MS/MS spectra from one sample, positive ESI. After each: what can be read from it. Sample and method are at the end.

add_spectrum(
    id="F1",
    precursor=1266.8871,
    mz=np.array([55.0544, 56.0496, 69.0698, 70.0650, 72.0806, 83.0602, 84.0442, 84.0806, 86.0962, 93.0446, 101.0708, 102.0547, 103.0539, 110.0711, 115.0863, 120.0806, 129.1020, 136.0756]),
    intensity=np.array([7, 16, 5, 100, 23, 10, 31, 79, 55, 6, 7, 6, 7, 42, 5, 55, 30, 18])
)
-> Fragments with one fitting formula: 86.0962 C5H12N+, 84.0806 C5H10N+, 70.0650 C4H8N+. Commonly read as 86.0962 (leucine or isoleucine immonium), 84.0806 (lysine or pipecolate immonium), 70.0650 (proline immonium), though other structures fit. No formula scored well. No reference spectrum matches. tR 4.7 min.

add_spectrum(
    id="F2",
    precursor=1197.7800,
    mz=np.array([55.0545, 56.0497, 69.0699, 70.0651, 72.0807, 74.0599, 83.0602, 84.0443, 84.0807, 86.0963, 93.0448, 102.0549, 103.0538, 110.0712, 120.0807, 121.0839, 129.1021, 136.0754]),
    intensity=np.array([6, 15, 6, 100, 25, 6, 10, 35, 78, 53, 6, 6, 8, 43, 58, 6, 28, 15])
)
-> Fragments with one fitting formula: 86.0963 C5H12N+, 84.0807 C5H10N+, 70.0651 C4H8N+. Commonly read as 86.0963 (leucine or isoleucine immonium), 84.0807 (lysine or pipecolate immonium), 70.0651 (proline immonium), though other structures fit. No formula scored well. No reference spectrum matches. tR 4.8 min.

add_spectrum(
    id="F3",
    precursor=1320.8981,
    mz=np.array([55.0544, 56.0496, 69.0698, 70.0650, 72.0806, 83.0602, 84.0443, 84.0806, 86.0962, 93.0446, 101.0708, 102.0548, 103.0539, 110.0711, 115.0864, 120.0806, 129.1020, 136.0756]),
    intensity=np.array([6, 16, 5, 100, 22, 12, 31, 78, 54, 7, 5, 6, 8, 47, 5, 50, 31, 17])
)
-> Fragments with one fitting formula: 86.0962 C5H12N+, 84.0806 C5H10N+, 70.0650 C4H8N+. Commonly read as 86.0962 (leucine or isoleucine immonium), 84.0806 (lysine or pipecolate immonium), 70.0650 (proline immonium), though other structures fit. No formula scored well. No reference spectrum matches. tR 4.7 min.

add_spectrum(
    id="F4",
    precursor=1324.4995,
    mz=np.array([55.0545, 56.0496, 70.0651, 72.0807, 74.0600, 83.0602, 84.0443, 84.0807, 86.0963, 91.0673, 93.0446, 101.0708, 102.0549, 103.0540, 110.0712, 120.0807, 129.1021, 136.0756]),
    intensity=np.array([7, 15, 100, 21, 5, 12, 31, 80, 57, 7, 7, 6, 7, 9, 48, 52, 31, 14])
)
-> Fragments with one fitting formula: 86.0963 C5H12N+, 84.0807 C5H10N+, 70.0651 C4H8N+. Commonly read as 86.0963 (leucine or isoleucine immonium), 84.0807 (lysine or pipecolate immonium), 70.0651 (proline immonium), though other structures fit. No formula scored well. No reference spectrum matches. tR 4.9 min.

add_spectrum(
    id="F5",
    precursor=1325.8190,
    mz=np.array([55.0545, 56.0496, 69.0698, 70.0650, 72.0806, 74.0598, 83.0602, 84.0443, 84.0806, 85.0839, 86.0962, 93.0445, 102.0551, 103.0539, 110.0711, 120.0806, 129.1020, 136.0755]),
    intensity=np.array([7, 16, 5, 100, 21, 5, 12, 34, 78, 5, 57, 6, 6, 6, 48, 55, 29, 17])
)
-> Fragments with one fitting formula: 86.0962 C5H12N+, 84.0806 C5H10N+, 70.0650 C4H8N+. Commonly read as 86.0962 (leucine or isoleucine immonium), 84.0806 (lysine or pipecolate immonium), 70.0650 (proline immonium), though other structures fit. No formula scored well. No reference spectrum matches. tR 4.9 min.

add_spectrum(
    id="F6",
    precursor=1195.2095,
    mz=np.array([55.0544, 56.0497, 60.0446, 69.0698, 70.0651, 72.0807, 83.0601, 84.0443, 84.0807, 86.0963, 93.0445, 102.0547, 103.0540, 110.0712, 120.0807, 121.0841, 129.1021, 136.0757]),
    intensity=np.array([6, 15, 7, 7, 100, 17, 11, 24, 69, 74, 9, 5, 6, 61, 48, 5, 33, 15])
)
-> Fragments with one fitting formula: 86.0963 C5H12N+, 84.0807 C5H10N+, 70.0651 C4H8N+. Commonly read as 86.0963 (leucine or isoleucine immonium), 84.0807 (lysine or pipecolate immonium), 70.0651 (proline immonium), though other structures fit. No formula scored well. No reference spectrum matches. tR 4.7 min.

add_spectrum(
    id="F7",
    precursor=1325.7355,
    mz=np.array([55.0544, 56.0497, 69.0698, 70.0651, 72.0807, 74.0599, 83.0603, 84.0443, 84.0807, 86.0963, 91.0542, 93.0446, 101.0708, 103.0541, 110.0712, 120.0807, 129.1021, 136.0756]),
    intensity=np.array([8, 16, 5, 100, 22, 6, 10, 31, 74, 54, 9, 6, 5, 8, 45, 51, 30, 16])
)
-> Fragments with one fitting formula: 86.0963 C5H12N+, 84.0807 C5H10N+, 70.0651 C4H8N+. Commonly read as 86.0963 (leucine or isoleucine immonium), 84.0807 (lysine or pipecolate immonium), 70.0651 (proline immonium), though other structures fit. No formula scored well. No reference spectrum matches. tR 4.9 min.

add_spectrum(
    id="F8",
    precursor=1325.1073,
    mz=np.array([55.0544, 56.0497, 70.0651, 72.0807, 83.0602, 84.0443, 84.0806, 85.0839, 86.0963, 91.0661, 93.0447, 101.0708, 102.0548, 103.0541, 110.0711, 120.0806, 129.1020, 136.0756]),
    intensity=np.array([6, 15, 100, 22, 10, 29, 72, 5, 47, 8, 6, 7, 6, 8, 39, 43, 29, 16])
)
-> Fragments with one fitting formula: 86.0963 C5H12N+, 84.0806 C5H10N+, 70.0651 C4H8N+. Commonly read as 86.0963 (leucine or isoleucine immonium), 84.0806 (lysine or pipecolate immonium), 70.0651 (proline immonium), though other structures fit. No formula scored well. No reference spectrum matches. tR 5.0 min.

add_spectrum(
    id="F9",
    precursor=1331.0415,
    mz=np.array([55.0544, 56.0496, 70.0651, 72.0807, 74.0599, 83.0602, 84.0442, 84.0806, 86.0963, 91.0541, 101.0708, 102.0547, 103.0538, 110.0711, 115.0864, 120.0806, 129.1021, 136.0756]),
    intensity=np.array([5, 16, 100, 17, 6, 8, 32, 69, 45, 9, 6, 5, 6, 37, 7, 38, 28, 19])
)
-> Fragments with one fitting formula: 86.0963 C5H12N+, 84.0806 C5H10N+, 70.0651 C4H8N+. Commonly read as 86.0963 (leucine or isoleucine immonium), 84.0806 (lysine or pipecolate immonium), 70.0651 (proline immonium), though other structures fit. No formula scored well. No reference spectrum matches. tR 4.9 min.

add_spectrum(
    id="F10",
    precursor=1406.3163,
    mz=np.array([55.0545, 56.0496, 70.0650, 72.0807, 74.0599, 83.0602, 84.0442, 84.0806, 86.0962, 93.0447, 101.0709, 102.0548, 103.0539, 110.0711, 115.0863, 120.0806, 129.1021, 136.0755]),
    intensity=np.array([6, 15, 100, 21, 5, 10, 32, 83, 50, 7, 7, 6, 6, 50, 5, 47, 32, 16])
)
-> Fragments with one fitting formula: 86.0962 C5H12N+, 84.0806 C5H10N+, 70.0650 C4H8N+. Commonly read as 86.0962 (leucine or isoleucine immonium), 84.0806 (lysine or pipecolate immonium), 70.0650 (proline immonium), though other structures fit. No formula scored well. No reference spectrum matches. tR 5.1 min.

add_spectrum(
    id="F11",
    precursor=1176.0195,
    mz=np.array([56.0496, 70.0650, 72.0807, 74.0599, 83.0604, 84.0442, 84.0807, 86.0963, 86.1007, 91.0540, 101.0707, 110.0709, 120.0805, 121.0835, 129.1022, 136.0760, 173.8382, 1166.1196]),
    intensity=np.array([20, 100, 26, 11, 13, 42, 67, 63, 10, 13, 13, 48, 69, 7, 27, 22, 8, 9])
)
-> Fragments with one fitting formula: 86.0963 C5H12N+, 84.0807 C5H10N+, 70.0650 C4H8N+. Commonly read as 86.0963 (leucine or isoleucine immonium), 84.0807 (lysine or pipecolate immonium), 70.0650 (proline immonium), though other structures fit. No formula scored well. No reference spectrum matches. tR 4.7 min.

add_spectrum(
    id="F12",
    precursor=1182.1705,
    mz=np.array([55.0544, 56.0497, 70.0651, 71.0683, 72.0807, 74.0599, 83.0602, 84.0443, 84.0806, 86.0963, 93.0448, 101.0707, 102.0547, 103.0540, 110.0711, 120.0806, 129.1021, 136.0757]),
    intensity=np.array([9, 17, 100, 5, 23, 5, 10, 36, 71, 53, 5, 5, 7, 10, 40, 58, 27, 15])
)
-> Fragments with one fitting formula: 86.0963 C5H12N+, 84.0806 C5H10N+, 70.0651 C4H8N+. Commonly read as 86.0963 (leucine or isoleucine immonium), 84.0806 (lysine or pipecolate immonium), 70.0651 (proline immonium), though other structures fit. No formula scored well. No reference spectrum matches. tR 4.8 min.

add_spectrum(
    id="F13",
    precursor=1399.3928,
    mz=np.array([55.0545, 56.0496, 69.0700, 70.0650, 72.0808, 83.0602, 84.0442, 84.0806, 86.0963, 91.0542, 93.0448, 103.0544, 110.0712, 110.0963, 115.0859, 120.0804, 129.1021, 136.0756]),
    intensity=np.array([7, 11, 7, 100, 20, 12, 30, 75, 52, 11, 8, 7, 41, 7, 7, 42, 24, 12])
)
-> Fragments with one fitting formula: 86.0963 C5H12N+, 84.0806 C5H10N+, 70.0650 C4H8N+. Commonly read as 86.0963 (leucine or isoleucine immonium), 84.0806 (lysine or pipecolate immonium), 70.0650 (proline immonium), though other structures fit. No formula scored well. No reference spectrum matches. tR 4.9 min.

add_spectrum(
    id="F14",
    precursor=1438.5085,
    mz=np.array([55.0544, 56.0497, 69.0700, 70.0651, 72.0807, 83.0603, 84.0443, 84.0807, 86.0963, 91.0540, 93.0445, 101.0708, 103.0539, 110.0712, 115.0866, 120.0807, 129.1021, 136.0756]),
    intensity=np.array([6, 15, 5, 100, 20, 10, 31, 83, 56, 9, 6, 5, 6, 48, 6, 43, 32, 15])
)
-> Fragments with one fitting formula: 86.0963 C5H12N+, 84.0807 C5H10N+, 70.0651 C4H8N+. Commonly read as 86.0963 (leucine or isoleucine immonium), 84.0807 (lysine or pipecolate immonium), 70.0651 (proline immonium), though other structures fit. No formula scored well. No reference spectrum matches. tR 5.0 min.

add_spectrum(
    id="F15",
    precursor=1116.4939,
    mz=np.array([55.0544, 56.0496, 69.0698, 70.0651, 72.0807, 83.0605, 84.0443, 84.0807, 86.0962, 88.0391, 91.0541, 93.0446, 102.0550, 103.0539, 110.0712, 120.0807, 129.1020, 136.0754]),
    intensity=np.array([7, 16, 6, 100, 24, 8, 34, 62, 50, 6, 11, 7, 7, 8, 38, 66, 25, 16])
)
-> Fragments with one fitting formula: 86.0962 C5H12N+, 84.0807 C5H10N+, 70.0651 C4H8N+. Commonly read as 86.0962 (leucine or isoleucine immonium), 84.0807 (lysine or pipecolate immonium), 70.0651 (proline immonium), though other structures fit. No formula scored well. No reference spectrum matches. tR 4.8 min.

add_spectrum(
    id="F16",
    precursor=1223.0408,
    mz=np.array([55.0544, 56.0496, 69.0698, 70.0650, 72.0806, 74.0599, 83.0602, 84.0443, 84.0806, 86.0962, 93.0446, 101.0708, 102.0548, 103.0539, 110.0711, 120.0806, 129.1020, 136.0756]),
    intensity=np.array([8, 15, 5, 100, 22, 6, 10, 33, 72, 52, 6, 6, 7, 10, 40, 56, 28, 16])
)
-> Fragments with one fitting formula: 86.0962 C5H12N+, 84.0806 C5H10N+, 70.0650 C4H8N+. Commonly read as 86.0962 (leucine or isoleucine immonium), 84.0806 (lysine or pipecolate immonium), 70.0650 (proline immonium), though other structures fit. No formula scored well. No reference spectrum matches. tR 4.9 min.

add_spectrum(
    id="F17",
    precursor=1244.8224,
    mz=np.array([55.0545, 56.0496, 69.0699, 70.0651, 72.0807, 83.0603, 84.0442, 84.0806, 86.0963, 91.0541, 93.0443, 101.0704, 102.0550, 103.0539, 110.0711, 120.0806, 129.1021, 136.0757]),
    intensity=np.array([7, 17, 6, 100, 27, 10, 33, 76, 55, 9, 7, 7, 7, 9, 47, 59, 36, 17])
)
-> Fragments with one fitting formula: 86.0963 C5H12N+, 84.0806 C5H10N+, 70.0651 C4H8N+. Commonly read as 86.0963 (leucine or isoleucine immonium), 84.0806 (lysine or pipecolate immonium), 70.0651 (proline immonium), though other structures fit. No formula scored well. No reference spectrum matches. tR 4.9 min.

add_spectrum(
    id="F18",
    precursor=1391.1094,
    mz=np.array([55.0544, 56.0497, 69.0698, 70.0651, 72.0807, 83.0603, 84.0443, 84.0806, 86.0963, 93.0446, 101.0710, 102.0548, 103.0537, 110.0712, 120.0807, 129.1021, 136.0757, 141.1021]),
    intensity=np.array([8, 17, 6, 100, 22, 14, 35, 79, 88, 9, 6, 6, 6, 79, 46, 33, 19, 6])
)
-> Fragments with one fitting formula: 110.0712 C5H8N3+, 86.0963 C5H12N+, 70.0651 C4H8N+. Commonly read as 110.0712 (histidine immonium), 86.0963 (leucine or isoleucine immonium), 70.0651 (proline immonium), though other structures fit. No formula scored well. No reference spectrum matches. tR 4.7 min.

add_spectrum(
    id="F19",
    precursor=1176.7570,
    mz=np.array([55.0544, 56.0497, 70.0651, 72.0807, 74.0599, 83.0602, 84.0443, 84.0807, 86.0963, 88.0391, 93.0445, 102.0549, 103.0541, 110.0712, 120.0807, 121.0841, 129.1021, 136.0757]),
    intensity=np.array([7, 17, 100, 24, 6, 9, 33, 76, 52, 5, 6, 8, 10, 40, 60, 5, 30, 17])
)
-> Fragments with one fitting formula: 86.0963 C5H12N+, 84.0807 C5H10N+, 70.0651 C4H8N+. Commonly read as 86.0963 (leucine or isoleucine immonium), 84.0807 (lysine or pipecolate immonium), 70.0651 (proline immonium), though other structures fit. No formula scored well. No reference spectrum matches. tR 4.8 min.

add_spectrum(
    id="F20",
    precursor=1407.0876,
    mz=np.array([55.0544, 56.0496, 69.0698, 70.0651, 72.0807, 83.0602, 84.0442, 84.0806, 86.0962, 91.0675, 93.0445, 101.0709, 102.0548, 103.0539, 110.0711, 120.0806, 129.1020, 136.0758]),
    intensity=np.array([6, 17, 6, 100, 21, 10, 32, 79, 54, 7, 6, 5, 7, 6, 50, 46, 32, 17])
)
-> Fragments with one fitting formula: 86.0962 C5H12N+, 84.0806 C5H10N+, 70.0651 C4H8N+. Commonly read as 86.0962 (leucine or isoleucine immonium), 84.0806 (lysine or pipecolate immonium), 70.0651 (proline immonium), though other structures fit. No formula scored well. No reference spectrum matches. tR 5.0 min.

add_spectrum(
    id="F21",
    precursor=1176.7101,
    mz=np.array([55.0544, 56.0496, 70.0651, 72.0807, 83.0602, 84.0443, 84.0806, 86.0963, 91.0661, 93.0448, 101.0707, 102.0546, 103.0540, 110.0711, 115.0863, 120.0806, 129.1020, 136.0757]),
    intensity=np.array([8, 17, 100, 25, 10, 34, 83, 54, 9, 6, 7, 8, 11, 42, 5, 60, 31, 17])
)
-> Fragments with one fitting formula: 86.0963 C5H12N+, 84.0806 C5H10N+, 70.0651 C4H8N+. Commonly read as 86.0963 (leucine or isoleucine immonium), 84.0806 (lysine or pipecolate immonium), 70.0651 (proline immonium), though other structures fit. No formula scored well. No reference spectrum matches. tR 4.7 min.

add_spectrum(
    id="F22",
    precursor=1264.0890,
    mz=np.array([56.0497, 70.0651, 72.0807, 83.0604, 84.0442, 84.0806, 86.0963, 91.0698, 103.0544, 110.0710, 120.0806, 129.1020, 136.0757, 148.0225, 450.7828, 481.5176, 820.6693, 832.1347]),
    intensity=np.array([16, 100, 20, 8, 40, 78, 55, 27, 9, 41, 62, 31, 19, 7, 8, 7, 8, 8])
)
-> Fragments with one fitting formula: 86.0963 C5H12N+, 84.0806 C5H10N+, 70.0651 C4H8N+. Commonly read as 86.0963 (leucine or isoleucine immonium), 84.0806 (lysine or pipecolate immonium), 70.0651 (proline immonium), though other structures fit. No formula scored well. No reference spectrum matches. tR 4.9 min.

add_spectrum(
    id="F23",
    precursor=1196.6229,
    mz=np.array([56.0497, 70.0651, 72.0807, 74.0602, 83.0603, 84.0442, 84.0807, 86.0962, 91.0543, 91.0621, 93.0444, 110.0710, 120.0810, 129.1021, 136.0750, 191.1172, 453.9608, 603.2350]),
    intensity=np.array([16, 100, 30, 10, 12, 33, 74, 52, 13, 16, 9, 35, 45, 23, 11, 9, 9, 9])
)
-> Fragments with one fitting formula: 86.0962 C5H12N+, 84.0807 C5H10N+, 70.0651 C4H8N+. Commonly read as 86.0962 (leucine or isoleucine immonium), 84.0807 (lysine or pipecolate immonium), 70.0651 (proline immonium), though other structures fit. No formula scored well. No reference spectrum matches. tR 4.8 min.

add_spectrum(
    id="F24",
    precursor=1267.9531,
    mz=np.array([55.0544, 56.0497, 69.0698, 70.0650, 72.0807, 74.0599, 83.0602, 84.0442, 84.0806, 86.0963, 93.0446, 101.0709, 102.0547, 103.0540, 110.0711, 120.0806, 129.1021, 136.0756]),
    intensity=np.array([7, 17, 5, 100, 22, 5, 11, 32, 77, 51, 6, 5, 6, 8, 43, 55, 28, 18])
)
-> Fragments with one fitting formula: 86.0963 C5H12N+, 84.0806 C5H10N+, 70.0650 C4H8N+. Commonly read as 86.0963 (leucine or isoleucine immonium), 84.0806 (lysine or pipecolate immonium), 70.0650 (proline immonium), though other structures fit. No formula scored well. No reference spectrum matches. tR 4.9 min.

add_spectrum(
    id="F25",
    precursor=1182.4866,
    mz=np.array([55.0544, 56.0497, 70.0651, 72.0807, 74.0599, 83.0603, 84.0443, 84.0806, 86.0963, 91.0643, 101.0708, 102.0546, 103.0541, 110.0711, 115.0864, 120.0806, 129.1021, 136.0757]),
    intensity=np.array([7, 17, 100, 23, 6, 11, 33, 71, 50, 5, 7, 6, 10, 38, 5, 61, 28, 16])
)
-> Fragments with one fitting formula: 86.0963 C5H12N+, 84.0806 C5H10N+, 70.0651 C4H8N+. Commonly read as 86.0963 (leucine or isoleucine immonium), 84.0806 (lysine or pipecolate immonium), 70.0651 (proline immonium), though other structures fit. No formula scored well. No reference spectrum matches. tR 4.8 min.

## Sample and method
Organism or sample type: Mus musculus
Instrument: Q Exactive
Extract: 70% methanol
Material: blood serum
Project: BAAT knockout mouse metabolome
Repository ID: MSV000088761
